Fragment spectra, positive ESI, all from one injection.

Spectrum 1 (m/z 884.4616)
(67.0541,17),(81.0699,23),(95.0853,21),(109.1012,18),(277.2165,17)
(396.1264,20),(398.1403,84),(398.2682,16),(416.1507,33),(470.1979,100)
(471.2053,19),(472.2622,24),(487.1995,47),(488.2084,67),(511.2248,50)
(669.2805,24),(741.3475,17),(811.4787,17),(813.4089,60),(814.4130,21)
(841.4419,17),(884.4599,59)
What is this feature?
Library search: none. Formula: undetermined. By mass alone: 109.1012 C8H13+, 95.0853 C7H11+, 81.0699 C6H9+, 67.0541 C5H7+. It comes off at 11.9 min.

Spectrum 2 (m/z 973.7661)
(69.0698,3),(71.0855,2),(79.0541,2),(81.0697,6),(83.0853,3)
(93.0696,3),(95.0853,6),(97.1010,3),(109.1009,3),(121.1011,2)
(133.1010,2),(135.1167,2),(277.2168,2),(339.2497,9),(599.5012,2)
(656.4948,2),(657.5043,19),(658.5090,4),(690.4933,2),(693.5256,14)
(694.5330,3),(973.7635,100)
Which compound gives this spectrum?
Tentative composition C57H106NaO10+. It comes off at 12.0 min.

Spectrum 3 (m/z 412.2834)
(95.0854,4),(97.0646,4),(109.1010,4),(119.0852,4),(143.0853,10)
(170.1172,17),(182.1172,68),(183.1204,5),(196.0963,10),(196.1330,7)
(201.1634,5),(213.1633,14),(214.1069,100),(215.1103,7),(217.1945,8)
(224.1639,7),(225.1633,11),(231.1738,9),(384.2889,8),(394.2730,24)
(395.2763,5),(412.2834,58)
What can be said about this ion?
Fragment formulas: 394.2730 C26H36NO2+, 225.1633 C17H21+, 213.1633 C16H21+, 196.0963 C10H14NO3+, 182.1172 C10H16NO2+, 170.1172 C9H16NO2+. Ion formula C26H38NO3+; adduct and structure open. Class: Prenol lipids. It comes off at 12.0 min.

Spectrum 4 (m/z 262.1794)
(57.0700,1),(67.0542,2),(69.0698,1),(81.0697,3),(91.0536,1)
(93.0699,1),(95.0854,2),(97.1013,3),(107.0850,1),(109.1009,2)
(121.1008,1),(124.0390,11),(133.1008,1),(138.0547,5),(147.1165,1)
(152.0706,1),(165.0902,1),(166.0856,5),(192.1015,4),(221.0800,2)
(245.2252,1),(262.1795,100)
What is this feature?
Likely formula C16H23NO2 ([M+H]+, ion C16H24NO2+). It comes off at 12.0 min.
Structure candidates for C16H23NO2 [M+H]+, most likely first: 0.04 deoxy-PF1140, CC1CC(C)C2c3c(ccnc3O)OC(C)C2(C)C1 | 0.04 C=CC1(C)CC(C)CC(C)C1c1c(O)cc[nH]c1=O | 0.03 CCC1CC(CC)C2C3CC(c4c(O)[nH]c(O)c43)C12 | 0.89 something else

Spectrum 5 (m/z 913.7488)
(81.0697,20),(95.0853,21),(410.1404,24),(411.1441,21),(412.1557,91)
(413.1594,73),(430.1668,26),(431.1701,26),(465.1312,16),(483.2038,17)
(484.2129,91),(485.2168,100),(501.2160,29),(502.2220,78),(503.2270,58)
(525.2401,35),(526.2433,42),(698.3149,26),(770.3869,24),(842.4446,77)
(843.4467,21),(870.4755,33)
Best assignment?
Tentative composition C57H101O8+. Another ion of the same compound would help confirm this. It comes off at 12.0 min.

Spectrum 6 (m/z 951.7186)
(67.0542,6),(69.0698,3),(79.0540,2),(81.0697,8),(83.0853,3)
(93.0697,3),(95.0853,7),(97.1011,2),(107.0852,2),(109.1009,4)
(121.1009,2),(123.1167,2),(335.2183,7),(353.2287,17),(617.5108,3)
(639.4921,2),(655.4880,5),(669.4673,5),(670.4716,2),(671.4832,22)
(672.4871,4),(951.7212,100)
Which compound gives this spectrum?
Tentative composition C57H100NaO9+. It comes off at 12.0 min.

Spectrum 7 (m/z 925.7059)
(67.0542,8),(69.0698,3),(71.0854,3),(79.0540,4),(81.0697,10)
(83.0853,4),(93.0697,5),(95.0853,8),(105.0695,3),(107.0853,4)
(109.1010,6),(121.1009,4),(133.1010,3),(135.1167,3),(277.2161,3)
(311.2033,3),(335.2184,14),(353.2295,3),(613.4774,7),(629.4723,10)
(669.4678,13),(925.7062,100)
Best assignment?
Tentative composition C55H98NaO9+. It comes off at 12.0 min.

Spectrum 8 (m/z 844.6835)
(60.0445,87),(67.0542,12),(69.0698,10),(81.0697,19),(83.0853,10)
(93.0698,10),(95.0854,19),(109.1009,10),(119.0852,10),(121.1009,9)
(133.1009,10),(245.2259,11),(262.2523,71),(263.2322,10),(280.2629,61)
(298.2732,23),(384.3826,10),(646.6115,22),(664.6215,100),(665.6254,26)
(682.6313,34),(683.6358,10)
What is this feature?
Tentatively the lipid HexCer 42:1;O4 (C48H93NO10, [M+H]+). It comes off at 12.0 min.

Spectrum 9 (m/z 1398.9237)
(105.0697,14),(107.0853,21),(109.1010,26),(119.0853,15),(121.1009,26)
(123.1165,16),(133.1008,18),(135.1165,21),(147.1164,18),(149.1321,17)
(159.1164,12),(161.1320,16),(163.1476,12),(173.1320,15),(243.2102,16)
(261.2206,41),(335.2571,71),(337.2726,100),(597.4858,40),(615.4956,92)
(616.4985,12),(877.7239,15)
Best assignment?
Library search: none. Formula: undetermined. By mass alone: 147.1164 C11H15+, 135.1165 C10H15+, 133.1008 C10H13+, 109.1010 C8H13+, 107.0853 C8H11+. It comes off at 12.0 min.

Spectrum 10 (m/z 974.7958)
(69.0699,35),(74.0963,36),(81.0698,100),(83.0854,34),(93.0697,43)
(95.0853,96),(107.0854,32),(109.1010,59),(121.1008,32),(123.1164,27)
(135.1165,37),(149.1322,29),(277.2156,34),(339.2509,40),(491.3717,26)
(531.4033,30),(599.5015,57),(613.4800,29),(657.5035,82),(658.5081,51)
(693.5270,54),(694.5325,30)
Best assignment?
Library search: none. Formula: undetermined. By mass alone: 135.1165 C10H15+, 109.1010 C8H13+, 95.0853 C7H11+, 93.0697 C7H9+, 81.0698 C6H9+. It comes off at 12.0 min.

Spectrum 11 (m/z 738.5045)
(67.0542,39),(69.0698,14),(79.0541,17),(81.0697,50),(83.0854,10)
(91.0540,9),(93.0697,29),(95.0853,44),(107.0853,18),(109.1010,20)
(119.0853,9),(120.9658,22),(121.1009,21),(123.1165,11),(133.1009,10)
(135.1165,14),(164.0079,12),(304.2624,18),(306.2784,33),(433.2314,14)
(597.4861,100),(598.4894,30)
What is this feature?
Probably PE 34:2, C39H74NO8P, as [M+Na]+. Another ion of the same compound would help confirm this. It comes off at 12.0 min.

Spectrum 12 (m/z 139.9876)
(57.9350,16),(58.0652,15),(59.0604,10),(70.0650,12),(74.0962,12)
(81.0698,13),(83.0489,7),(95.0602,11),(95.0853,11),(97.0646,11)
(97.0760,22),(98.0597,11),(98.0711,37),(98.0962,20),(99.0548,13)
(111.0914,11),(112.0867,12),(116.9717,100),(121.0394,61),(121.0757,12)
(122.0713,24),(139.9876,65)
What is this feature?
Reads as inorganic or metal-containing ion. A better scan would help confirm this. It comes off at 12.1 min.

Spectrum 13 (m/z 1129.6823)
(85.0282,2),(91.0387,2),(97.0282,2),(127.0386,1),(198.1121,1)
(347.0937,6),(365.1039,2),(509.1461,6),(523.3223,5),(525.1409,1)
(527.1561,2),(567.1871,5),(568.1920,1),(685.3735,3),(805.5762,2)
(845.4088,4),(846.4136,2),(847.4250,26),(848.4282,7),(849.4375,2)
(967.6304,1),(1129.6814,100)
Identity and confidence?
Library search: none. Formula: undetermined. By mass alone: 97.0282 C5H5O2+, 91.0387 C3H7O3+, 85.0282 C4H5O2+. It comes off at 12.1 min.

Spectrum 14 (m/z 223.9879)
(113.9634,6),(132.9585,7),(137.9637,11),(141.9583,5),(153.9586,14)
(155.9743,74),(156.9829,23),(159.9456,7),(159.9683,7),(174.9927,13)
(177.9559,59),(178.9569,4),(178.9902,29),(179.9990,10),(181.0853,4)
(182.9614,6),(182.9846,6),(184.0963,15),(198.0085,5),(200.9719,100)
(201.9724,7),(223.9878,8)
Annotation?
Reads as inorganic or metal-containing ion. It comes off at 12.1 min.

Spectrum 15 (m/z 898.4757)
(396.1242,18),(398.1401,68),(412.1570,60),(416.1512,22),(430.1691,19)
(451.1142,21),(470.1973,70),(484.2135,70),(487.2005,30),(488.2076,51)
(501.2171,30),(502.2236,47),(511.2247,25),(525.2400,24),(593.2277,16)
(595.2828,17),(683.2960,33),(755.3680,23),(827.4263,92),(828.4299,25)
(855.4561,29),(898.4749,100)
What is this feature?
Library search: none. Formula: undetermined. It comes off at 12.1 min.

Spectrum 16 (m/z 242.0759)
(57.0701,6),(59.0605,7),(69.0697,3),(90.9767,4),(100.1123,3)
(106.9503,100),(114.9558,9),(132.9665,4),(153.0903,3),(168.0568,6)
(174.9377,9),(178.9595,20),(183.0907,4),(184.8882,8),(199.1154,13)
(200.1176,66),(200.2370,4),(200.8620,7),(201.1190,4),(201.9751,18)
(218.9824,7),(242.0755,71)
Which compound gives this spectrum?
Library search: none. Formula: undetermined. By mass alone: 59.0605 C2H7N2+, 57.0701 C4H9+. It comes off at 12.1 min.

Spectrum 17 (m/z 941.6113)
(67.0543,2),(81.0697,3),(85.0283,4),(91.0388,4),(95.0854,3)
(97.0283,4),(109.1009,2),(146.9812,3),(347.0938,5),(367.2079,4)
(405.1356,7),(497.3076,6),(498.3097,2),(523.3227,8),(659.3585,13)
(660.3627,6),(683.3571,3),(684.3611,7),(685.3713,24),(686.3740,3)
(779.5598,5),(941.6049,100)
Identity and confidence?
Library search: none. Formula: undetermined. Mass differences fit C6H10O5 to 779.5598. By mass alone: 97.0283 C5H5O2+, 95.0854 C7H11+, 91.0388 C3H7O3+, 85.0283 C4H5O2+, 81.0697 C6H9+. It comes off at 12.1 min.

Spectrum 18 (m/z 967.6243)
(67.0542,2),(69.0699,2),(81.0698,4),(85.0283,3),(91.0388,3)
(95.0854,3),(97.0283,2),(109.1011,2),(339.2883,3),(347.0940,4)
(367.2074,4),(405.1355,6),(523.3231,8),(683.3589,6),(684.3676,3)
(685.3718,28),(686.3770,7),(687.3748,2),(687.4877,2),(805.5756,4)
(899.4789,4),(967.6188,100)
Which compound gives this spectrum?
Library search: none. Formula: undetermined. By mass alone: 97.0283 C5H5O2+, 95.0854 C7H11+, 91.0388 C3H7O3+, 85.0283 C4H5O2+, 81.0698 C6H9+. It comes off at 12.1 min.

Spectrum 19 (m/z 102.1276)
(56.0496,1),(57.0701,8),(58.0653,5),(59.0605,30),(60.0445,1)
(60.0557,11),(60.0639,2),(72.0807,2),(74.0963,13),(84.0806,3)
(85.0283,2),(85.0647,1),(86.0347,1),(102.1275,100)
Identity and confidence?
Ion formula C6H16N+; adduct and structure open. It comes off at 12.1 min.

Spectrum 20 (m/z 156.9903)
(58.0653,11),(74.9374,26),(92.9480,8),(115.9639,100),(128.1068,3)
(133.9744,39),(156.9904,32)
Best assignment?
Reads as inorganic or metal-containing ion. It comes off at 12.1 min.

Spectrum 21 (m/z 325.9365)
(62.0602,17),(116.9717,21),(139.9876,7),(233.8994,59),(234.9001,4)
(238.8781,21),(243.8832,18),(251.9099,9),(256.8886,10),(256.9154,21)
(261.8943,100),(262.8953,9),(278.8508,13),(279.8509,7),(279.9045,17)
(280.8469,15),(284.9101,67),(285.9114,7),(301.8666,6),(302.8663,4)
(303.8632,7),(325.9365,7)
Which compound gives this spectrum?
Reads as inorganic or metal-containing ion. It comes off at 12.1 min.

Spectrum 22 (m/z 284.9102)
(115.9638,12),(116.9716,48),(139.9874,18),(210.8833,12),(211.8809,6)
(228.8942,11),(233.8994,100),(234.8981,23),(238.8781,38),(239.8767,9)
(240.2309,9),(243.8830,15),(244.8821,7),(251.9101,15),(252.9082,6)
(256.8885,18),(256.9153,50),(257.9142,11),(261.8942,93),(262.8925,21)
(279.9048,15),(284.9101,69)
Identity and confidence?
Reads as inorganic or metal-containing ion. It comes off at 12.1 min.

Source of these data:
Organism: Alternaria
MS platform: Q Exactive
Time: 3 weeks
Method: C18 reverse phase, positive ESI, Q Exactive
Extract: ethyl acetate
Material: fungal culture extract
Dataset: Chemical and Genetic Fungal Diversity
Accession: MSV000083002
